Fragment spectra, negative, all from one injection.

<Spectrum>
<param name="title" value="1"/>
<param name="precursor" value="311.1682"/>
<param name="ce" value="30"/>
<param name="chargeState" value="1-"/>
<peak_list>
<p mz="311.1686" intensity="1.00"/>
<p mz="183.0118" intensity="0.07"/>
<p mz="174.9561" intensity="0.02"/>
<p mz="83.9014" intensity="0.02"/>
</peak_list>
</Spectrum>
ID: [M-H]- of C17H28O3S; a weak lead is C11-LAS, CCCCCCC(CCCC)c1ccc(S(=O)(=O)O)cc1 or something close to it. Likely class: Benzene and substituted derivatives. Elutes at 14.7 min.
Fragment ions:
183.0118 C8H7O3S- loss of C9H20
311.1686 C17H27O3S- precursor
Ranked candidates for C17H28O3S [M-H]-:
C11-LAS, CCCCCCC(CCCC)c1ccc(S(=O)(=O)O)cc1: 35%
4-undecan-3-ylbenzenesulfonic acid, CCCCCCCCC(CC)c1ccc(S(=O)(=O)O)cc1: 8%
4-undecylbenzenesulfonic acid, CCCCCCCCCCCc1ccc(S(=O)(=O)O)cc1: 4%
not listed: 53%

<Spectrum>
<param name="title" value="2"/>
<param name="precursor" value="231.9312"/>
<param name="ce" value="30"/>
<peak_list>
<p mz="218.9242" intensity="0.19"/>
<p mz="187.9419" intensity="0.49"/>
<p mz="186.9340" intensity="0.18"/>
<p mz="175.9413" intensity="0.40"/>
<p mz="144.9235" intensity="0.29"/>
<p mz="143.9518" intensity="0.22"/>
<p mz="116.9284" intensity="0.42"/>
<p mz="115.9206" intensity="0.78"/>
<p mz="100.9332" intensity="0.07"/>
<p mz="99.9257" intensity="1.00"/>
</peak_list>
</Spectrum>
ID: Reads as inorganic or metal-containing ion. Elutes at 14.7 min.

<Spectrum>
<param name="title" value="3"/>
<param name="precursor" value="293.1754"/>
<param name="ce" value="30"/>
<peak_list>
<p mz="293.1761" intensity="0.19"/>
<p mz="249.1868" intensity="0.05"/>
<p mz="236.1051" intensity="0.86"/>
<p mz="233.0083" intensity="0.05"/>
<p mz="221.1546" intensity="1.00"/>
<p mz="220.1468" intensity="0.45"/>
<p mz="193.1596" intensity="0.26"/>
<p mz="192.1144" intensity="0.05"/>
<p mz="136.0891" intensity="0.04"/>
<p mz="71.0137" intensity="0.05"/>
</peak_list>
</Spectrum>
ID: Likely CC(C)(C)C1=CC(O)(CCC(=O)O)C=C(C(C)(C)C)C1=O or a close isomer (C17H26O4, [M-H]-). Likely class: Prenol lipids. Elutes at 14.7 min.
Fragment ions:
71.0137 C3H3O2-
193.1596 C13H21O- loss of C4H4O3
220.1468 C14H20O2-•
221.1546 C14H21O2- loss of C3H4O2
236.1051 C13H16O4-•
249.1868 C16H25O2- loss of CO2
293.1761 C17H25O4- precursor
Ranked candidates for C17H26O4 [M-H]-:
CC(C)(C)C1=CC(O)(CCC(=O)O)C=C(C(C)(C)C)C1=O: 45%
not listed: 55%

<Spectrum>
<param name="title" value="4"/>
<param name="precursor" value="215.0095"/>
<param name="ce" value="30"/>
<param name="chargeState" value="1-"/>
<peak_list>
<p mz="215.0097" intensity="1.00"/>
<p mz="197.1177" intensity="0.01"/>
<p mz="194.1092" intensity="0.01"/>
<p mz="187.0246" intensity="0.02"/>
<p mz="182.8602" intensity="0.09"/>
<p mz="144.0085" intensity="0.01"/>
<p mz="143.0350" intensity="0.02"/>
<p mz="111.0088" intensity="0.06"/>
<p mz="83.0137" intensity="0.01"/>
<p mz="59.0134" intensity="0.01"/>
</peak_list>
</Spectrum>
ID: Best ion formula, uncertain: C10H3N2O4-. Elutes at 14.7 min.

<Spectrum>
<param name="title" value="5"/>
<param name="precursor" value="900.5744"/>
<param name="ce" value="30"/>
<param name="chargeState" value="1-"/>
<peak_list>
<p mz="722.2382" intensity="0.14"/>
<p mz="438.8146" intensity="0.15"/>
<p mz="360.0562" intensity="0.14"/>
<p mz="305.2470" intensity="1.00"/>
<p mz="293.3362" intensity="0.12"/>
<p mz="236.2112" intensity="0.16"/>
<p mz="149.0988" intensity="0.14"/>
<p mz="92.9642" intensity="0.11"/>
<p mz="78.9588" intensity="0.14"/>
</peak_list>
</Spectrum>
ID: Best ion formula, uncertain: C51H83NO10P-. Elutes at 14.7 min.

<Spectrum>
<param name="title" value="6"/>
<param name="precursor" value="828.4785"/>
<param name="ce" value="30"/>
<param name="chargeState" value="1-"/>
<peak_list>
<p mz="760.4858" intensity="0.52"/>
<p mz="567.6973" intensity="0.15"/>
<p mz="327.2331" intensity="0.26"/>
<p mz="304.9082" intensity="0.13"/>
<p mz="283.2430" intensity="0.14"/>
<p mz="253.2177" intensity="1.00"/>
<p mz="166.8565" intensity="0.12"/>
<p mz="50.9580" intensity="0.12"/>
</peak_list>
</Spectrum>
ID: A weak lead: PE 38:7, C43H72NO8P, [M-H+HCOONa]-. Another ion of the same compound would help confirm this. Elutes at 14.7 min.
Fragment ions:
253.2177 C16H29O2-
283.2430 C21H31-
327.2331 C22H31O2-

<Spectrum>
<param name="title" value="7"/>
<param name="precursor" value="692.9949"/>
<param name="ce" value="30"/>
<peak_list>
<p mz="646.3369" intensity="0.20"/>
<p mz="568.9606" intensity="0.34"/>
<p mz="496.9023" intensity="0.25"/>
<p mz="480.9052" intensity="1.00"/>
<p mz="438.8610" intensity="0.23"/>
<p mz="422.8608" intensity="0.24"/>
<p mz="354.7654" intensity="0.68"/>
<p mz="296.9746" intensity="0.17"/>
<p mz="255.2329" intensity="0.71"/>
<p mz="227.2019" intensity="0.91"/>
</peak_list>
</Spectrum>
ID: Reads as inorganic or metal-containing ion. Elutes at 14.8 min.

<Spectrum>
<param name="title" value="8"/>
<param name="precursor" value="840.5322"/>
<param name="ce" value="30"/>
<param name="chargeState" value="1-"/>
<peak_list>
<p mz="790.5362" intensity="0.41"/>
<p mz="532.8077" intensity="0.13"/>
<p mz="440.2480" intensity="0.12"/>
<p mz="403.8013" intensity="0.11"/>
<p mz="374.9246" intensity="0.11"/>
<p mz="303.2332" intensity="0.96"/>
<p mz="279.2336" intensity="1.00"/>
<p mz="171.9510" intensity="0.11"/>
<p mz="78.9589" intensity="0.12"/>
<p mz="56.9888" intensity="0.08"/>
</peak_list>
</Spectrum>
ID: Probably PC 38:6, C46H80NO8P, as [M+Cl]-. Elutes at 14.8 min.
Fragment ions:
279.2336 C18H31O2-
303.2332 C20H31O2-

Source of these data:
Acquired on: Thermo Q Exactive Orbitrap
Preparation in this study: Heart tissue (15 mg) extracted with 90% isopropanol, dried, reconstituted in acetonitrile/isopropanol/water with Splash Lipidomix standards. C18 reversed-phase UHPLC, Q Exactive Orbitrap, data-dependent MS/MS, positive and negative mode in separate runs.
Sample metadata: run type: pooled QC; method: negative mode; material: Heart; treatment: Control Diet; sample source: Heart
Project: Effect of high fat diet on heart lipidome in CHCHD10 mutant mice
